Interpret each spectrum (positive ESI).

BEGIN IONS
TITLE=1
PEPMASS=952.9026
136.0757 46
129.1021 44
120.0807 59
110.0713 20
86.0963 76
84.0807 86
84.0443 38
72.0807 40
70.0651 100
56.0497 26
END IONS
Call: By mass alone: 136.0757 C8H10NO+, 129.1021 C6H13N2O+, 120.0807 C8H10N+, 110.0713 C5H8N3+, 86.0963 C5H12N+, 84.0807 C5H10N+, 84.0443 C4H6NO+, 72.0807 C4H10N+, 70.0651 C4H8N+, 56.0497 C3H6N+. Possible markers: 136.0757 (tyrosine immonium), 120.0807 (phenylalanine immonium), 110.0713 (histidine immonium). Observed at 301 s.

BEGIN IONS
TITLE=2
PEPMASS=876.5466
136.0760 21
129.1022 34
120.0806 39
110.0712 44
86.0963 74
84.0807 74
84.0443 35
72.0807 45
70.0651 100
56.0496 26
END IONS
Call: By mass alone: 136.0760 C8H10NO+, 129.1022 C6H13N2O+, 120.0806 C8H10N+, 110.0712 C5H8N3+, 86.0963 C5H12N+, 84.0807 C5H10N+, 84.0443 C4H6NO+, 72.0807 C4H10N+, 70.0651 C4H8N+, 56.0496 C3H6N+. Possible markers: 136.0760 (tyrosine immonium), 120.0806 (phenylalanine immonium), 110.0712 (histidine immonium). Observed at 302 s.

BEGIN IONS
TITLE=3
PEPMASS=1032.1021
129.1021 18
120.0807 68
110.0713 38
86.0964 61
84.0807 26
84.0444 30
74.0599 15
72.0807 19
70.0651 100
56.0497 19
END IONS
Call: By mass alone: 129.1021 C6H13N2O+, 120.0807 C8H10N+, 110.0713 C5H8N3+, 86.0964 C5H12N+, 84.0807 C5H10N+, 84.0444 C4H6NO+, 74.0599 C3H8NO+, 72.0807 C4H10N+, 70.0651 C4H8N+, 56.0497 C3H6N+. Possible markers: 120.0807 (phenylalanine immonium), 110.0713 (histidine immonium), 86.0964 (leucine or isoleucine immonium). Observed at 301 s.

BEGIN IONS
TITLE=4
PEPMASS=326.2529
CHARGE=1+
309.2264 12 C15H33O6+
175.1326 9 C9H19O3+
117.0910 28 C6H13O2+
59.0493 100 C3H7O+
END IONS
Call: [M+NH4]+ of C15H32O6, probably PPG (5), CC(O)COC(C)COC(C)COC(C)COC(C)CO. Class: Organooxygen compounds. Observed at 302 s.
Candidates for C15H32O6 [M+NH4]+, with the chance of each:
  PPG (5), CC(O)COC(C)COC(C)COC(C)COC(C)CO (71%)
  OCCCOCCCOCCCOCCCOCCCO (9%)
  CC(O)COCC(C)OC(C)COCC(C)OC(C)CO (3%)
  not listed (17%)

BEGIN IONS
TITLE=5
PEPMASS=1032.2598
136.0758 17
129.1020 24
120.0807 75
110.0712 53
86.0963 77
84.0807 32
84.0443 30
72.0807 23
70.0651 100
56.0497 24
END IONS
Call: By mass alone: 136.0758 C8H10NO+, 129.1020 C6H13N2O+, 120.0807 C8H10N+, 110.0712 C5H8N3+, 86.0963 C5H12N+, 84.0807 C5H10N+, 84.0443 C4H6NO+, 72.0807 C4H10N+, 70.0651 C4H8N+, 56.0497 C3H6N+. Possible markers: 136.0758 (tyrosine immonium), 120.0807 (phenylalanine immonium), 110.0712 (histidine immonium). Observed at 302 s.

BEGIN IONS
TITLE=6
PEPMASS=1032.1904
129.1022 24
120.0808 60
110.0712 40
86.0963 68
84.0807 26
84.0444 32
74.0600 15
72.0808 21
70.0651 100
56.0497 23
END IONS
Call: By mass alone: 129.1022 C6H13N2O+, 120.0808 C8H10N+, 110.0712 C5H8N3+, 86.0963 C5H12N+, 84.0807 C5H10N+, 84.0444 C4H6NO+, 74.0600 C3H8NO+, 72.0808 C4H10N+, 70.0651 C4H8N+, 56.0497 C3H6N+. Possible markers: 120.0808 (phenylalanine immonium), 110.0712 (histidine immonium), 86.0963 (leucine or isoleucine immonium). Observed at 302 s.

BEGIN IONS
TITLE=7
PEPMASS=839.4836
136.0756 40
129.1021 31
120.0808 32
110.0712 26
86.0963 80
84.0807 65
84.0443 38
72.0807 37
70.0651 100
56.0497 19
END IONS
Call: By mass alone: 136.0756 C8H10NO+, 129.1021 C6H13N2O+, 120.0808 C8H10N+, 110.0712 C5H8N3+, 86.0963 C5H12N+, 84.0807 C5H10N+, 84.0443 C4H6NO+, 72.0807 C4H10N+, 70.0651 C4H8N+, 56.0497 C3H6N+. Possible markers: 136.0756 (tyrosine immonium), 120.0808 (phenylalanine immonium), 110.0712 (histidine immonium). Observed at 302 s.

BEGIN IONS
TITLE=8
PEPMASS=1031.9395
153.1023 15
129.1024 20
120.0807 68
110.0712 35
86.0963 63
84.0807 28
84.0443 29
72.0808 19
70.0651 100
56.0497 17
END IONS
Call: By mass alone: 153.1023 C8H13N2O+, 129.1024 C6H13N2O+, 120.0807 C8H10N+, 110.0712 C5H8N3+, 86.0963 C5H12N+, 84.0807 C5H10N+, 84.0443 C4H6NO+, 72.0808 C4H10N+, 70.0651 C4H8N+, 56.0497 C3H6N+. Possible markers: 120.0807 (phenylalanine immonium), 110.0712 (histidine immonium), 86.0963 (leucine or isoleucine immonium). Observed at 302 s.

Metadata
Sample origin: Mus musculus
Mass spectrometer: Q Exactive
Sample: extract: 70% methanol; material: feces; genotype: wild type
Data set: BAAT knockout mouse metabolome
Keywords: Mouse, bile acid, BAAT
